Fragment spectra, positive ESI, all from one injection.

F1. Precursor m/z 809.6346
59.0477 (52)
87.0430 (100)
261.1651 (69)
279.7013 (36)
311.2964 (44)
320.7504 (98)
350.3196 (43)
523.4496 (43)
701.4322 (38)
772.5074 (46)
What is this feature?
Fragments with one fitting formula: 87.0430 C4H7O2+, 59.0477 C3H7O+. Elutes at 3.3 min.

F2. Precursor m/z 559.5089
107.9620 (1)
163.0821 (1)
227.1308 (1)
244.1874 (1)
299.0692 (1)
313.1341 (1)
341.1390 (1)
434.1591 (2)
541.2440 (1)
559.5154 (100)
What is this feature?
Best ion formula, uncertain: C34H68N2NaO2+. Another ion of the same compound would help confirm this. Elutes at 2.7 min.

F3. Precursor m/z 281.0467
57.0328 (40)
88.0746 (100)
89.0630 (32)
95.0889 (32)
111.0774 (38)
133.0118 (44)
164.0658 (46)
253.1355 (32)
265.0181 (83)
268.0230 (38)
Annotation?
Reads as siloxane background ion. A better scan would help confirm this. Estimated probability 0.93. Elutes at 2.8 min.

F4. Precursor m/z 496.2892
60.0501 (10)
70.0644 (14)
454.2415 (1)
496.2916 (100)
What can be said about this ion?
Likely formula C28H44NO3P ([M+Na]+, ion C28H44NNaO3P+). Another ion of the same compound would help confirm this. Estimated probability 0.70. Elutes at 3.0 min.
Peak formulas, by exact mass: m/z 496.2916 C28H44NNaO3P+ precursor; m/z 70.0644 C4H8N+

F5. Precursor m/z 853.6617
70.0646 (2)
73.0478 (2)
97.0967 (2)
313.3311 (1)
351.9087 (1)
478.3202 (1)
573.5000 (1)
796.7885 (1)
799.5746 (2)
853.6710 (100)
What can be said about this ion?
Fragments with one fitting formula: 70.0646 C4H8N+. Elutes at 3.3 min.

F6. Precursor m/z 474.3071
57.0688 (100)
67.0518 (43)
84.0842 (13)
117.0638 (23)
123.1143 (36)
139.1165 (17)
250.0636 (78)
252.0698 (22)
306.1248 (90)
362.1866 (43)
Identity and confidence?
Likely formula C28H44NO3P ([M+H]+, ion C28H45NO3P+). Estimated probability 0.71. Elutes at 3.0 min.
Peak formulas, by exact mass: m/z 362.1866 C20H29NO3P+; m/z 306.1248 C16H21NO3P+; m/z 57.0688 C4H9+
Possible structures for C28H44NO3P [M+H]+ (probability): CC(C)(C)c1ccc(OP(N)(=O)Oc2ccc(C(C)(C)C)cc2C(C)(C)C)c(C(C)(C)C)c1 (in silico) 0.18; other 0.82

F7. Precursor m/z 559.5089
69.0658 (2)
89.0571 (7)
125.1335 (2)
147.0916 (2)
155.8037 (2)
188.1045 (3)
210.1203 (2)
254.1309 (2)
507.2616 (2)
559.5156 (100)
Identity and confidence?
Best ion formula, uncertain: C34H68N2NaO2+. Another ion of the same compound would help confirm this. Elutes at 2.8 min.

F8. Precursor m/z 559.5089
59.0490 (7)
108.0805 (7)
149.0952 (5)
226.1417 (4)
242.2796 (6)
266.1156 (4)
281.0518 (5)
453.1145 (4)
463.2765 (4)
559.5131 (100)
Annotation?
Composition C34H68N2NaO2+; not identified further. Another ion of the same compound would help confirm this. Elutes at 2.7 min.

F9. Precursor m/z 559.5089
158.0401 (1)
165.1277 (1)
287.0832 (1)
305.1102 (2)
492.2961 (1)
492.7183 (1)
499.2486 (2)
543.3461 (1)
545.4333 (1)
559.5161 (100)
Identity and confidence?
Best ion formula, uncertain: C34H68N2NaO2+. Another ion of the same compound would help confirm this. Elutes at 2.9 min.

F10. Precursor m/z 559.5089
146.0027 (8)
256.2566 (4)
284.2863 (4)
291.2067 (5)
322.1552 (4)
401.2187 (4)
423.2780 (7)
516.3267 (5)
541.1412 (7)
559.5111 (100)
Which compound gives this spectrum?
Best ion formula, uncertain: C34H68N2NaO2+. Another ion of the same compound would help confirm this. Elutes at 2.7 min.

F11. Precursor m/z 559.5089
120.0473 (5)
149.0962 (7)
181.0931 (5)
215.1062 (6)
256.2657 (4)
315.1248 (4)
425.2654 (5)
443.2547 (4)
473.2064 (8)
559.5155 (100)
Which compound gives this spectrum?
Best ion formula, uncertain: C34H68N2NaO2+. Another ion of the same compound would help confirm this. Elutes at 2.8 min.

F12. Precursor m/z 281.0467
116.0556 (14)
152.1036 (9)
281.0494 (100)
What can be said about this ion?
Reads as siloxane background ion. A better scan would help confirm this. Estimated probability 0.93. Elutes at 2.8 min.

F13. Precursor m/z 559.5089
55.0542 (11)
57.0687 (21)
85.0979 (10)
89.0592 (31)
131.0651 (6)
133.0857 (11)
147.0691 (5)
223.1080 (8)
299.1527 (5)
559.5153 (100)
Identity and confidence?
Best ion formula, uncertain: C34H68N2NaO2+. Another ion of the same compound would help confirm this. Estimated probability 0.70. Elutes at 2.8 min.
Peak formulas, by exact mass: m/z 559.5153 C34H68N2NaO2+ precursor; m/z 57.0687 C4H9+; m/z 55.0542 C4H7+

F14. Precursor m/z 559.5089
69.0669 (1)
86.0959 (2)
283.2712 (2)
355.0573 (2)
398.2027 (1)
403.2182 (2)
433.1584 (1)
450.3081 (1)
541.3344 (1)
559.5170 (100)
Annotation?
Best ion formula, uncertain: C34H68N2NaO2+. Another ion of the same compound would help confirm this. Elutes at 3.0 min.

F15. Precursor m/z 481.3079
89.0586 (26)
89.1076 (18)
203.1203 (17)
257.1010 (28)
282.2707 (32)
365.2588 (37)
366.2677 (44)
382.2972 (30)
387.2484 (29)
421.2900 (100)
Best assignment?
[M+Na]+ of C25H46O7; a weak lead is CCCCCCCCCCCCCCCC(CC(=O)OC(CO)COC(C)=O)OC(C)=O or something close to it. A better scan would help confirm this. Estimated probability 0.50. Elutes at 2.9 min.
Peak formulas, by exact mass: m/z 421.2900 C23H42NaO5+
Possible structures for C25H46O7 [M+Na]+ (probability): CCCCCCCCCCCCCCCC(CC(=O)OC(CO)COC(C)=O)OC(C)=O 0.15; other 0.85

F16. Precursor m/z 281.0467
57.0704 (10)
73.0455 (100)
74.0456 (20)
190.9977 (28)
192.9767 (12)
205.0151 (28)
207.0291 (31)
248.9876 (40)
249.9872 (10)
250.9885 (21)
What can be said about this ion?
Reads as siloxane background ion. Estimated probability 0.95. Elutes at 2.7 min.

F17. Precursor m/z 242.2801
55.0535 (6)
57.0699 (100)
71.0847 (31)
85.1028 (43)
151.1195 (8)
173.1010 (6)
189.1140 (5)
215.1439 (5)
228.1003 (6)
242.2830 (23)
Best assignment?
Not annotated. Elutes at 2.6 min.

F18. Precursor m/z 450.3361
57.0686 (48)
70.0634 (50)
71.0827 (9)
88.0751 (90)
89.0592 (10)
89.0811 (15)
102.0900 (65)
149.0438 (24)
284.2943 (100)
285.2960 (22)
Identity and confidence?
Fragments with one fitting formula: 89.0592 C4H9O2+, 88.0751 C4H10NO+, 70.0634 C4H8N+, 57.0686 C4H9+. Elutes at 2.8 min.

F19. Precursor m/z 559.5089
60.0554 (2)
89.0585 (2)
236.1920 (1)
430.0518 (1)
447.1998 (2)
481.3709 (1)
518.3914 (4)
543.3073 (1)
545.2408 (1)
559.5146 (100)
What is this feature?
Best ion formula, uncertain: C34H68N2NaO2+. Another ion of the same compound would help confirm this. Elutes at 2.7 min.

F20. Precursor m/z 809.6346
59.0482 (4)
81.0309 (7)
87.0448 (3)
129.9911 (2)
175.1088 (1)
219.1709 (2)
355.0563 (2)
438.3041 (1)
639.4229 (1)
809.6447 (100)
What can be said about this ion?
Fragments with one fitting formula: 87.0448 C4H7O2+, 59.0482 C3H7O+. Elutes at 3.3 min.

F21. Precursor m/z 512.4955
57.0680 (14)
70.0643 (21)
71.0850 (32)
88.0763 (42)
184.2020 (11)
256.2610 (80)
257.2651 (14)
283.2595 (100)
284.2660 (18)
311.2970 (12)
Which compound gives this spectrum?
Fragments with one fitting formula: 88.0763 C4H10NO+, 71.0850 C5H11+, 70.0643 C4H8N+. Elutes at 3.3 min.

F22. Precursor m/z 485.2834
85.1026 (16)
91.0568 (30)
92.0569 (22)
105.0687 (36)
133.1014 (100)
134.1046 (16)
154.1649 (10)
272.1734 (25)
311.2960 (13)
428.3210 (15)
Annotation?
Tentatively CCCc1ccc(C2OC(C(O)CO)C3OC(c4ccc(CCC)cc4)OC(CCC)C3O2)cc1 (C29H40O6, [M+H]+). A better scan would help confirm this. Estimated probability 0.52. Elutes at 2.7 min.
Peak formulas, by exact mass: m/z 133.1014 C10H13+; m/z 105.0687 C8H9+
Possible structures for C29H40O6 [M+H]+ (probability): CCCc1ccc(C2OC(C(O)CO)C3OC(c4ccc(CCC)cc4)OC(CCC)C3O2)cc1 0.52; other 0.48

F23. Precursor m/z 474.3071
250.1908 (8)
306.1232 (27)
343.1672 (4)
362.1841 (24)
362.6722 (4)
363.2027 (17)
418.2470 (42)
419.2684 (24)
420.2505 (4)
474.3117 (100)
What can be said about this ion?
Likely formula C28H44NO3P ([M+H]+, ion C28H45NO3P+). A better scan would help confirm this. Estimated probability 0.70. Elutes at 3.0 min.
Peak formulas, by exact mass: m/z 474.3117 C28H45NO3P+ precursor; m/z 419.2684 C25H40O3P+; m/z 418.2470 C24H37NO3P+; m/z 362.1841 C20H29NO3P+; m/z 306.1232 C16H21NO3P+
Possible structures for C28H44NO3P [M+H]+ (probability): CC(C)(C)c1ccc(OP(N)(=O)Oc2ccc(C(C)(C)C)cc2C(C)(C)C)c(C(C)(C)C)c1 (in silico) 0.13; other 0.87

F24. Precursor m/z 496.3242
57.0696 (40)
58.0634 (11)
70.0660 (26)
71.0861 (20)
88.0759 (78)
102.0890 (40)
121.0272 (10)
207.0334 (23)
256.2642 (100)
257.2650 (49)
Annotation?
Fragments with one fitting formula: 88.0759 C4H10NO+, 71.0861 C5H11+, 70.0660 C4H8N+, 58.0634 C3H8N+, 57.0696 C4H9+. Elutes at 2.9 min.

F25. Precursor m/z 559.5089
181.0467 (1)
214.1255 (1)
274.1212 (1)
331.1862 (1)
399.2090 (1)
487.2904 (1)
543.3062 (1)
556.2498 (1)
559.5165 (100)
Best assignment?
Best ion formula, uncertain: C34H68N2NaO2+. Another ion of the same compound would help confirm this. Elutes at 2.9 min.

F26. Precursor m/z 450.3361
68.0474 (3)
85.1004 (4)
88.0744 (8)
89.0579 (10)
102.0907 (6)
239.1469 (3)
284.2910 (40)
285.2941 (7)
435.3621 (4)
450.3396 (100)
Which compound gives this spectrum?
Fragments with one fitting formula: 89.0579 C4H9O2+, 88.0744 C4H10NO+, 85.1004 C6H13+. Elutes at 2.8 min.

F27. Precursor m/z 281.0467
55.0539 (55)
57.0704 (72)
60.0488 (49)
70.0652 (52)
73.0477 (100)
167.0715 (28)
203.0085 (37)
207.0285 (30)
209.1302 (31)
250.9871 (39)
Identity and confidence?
Reads as siloxane background ion. A better scan would help confirm this. Estimated probability 0.93. Elutes at 2.8 min.

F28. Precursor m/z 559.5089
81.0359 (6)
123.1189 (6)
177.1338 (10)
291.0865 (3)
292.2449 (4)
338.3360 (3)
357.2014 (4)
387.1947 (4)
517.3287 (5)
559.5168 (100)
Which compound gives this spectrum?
Best ion formula, uncertain: C34H68N2NaO2+. Another ion of the same compound would help confirm this. Elutes at 2.9 min.

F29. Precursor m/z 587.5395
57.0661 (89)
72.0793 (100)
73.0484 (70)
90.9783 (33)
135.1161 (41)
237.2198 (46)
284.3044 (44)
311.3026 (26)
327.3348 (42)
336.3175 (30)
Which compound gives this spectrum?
Fragments with one fitting formula: 72.0793 C4H10N+. Elutes at 3.3 min.

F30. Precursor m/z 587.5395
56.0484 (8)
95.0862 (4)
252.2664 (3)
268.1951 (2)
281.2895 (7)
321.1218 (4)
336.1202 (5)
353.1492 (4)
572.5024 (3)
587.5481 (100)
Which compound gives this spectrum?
Fragments with one fitting formula: 95.0862 C7H11+, 56.0484 C3H6N+. Elutes at 3.3 min.

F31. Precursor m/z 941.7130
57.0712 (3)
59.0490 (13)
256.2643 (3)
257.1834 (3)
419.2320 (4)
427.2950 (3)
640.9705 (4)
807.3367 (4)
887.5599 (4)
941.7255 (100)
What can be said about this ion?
Fragments with one fitting formula: 59.0490 C3H7O+, 57.0712 C4H9+. Elutes at 3.2 min.

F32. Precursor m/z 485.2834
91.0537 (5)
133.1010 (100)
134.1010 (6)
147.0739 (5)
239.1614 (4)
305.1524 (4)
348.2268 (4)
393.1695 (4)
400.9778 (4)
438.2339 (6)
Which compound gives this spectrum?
Tentatively CCCc1ccc(C2OC(C(O)CO)C3OC(c4ccc(CCC)cc4)OC(CCC)C3O2)cc1 (C29H40O6, [M+H]+). A better scan would help confirm this. Estimated probability 0.52. Elutes at 2.7 min.
Peak formulas, by exact mass: m/z 133.1010 C10H13+; m/z 91.0537 C7H7+
Possible structures for C29H40O6 [M+H]+ (probability): CCCc1ccc(C2OC(C(O)CO)C3OC(c4ccc(CCC)cc4)OC(CCC)C3O2)cc1 0.52; other 0.48

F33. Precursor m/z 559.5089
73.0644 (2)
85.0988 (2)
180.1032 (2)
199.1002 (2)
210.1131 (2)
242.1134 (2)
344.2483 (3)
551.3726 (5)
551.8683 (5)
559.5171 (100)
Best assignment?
Best ion formula, uncertain: C34H68N2NaO2+. Another ion of the same compound would help confirm this. Elutes at 2.8 min.

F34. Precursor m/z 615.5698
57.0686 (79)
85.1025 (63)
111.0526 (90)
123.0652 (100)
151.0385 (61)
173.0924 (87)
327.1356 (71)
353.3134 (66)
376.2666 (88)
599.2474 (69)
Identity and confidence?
Fragments with one fitting formula: 85.1025 C6H13+, 57.0686 C4H9+. Elutes at 3.2 min.

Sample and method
Species: Antarctic bacteria
MS platform: Agilent QTOF
Data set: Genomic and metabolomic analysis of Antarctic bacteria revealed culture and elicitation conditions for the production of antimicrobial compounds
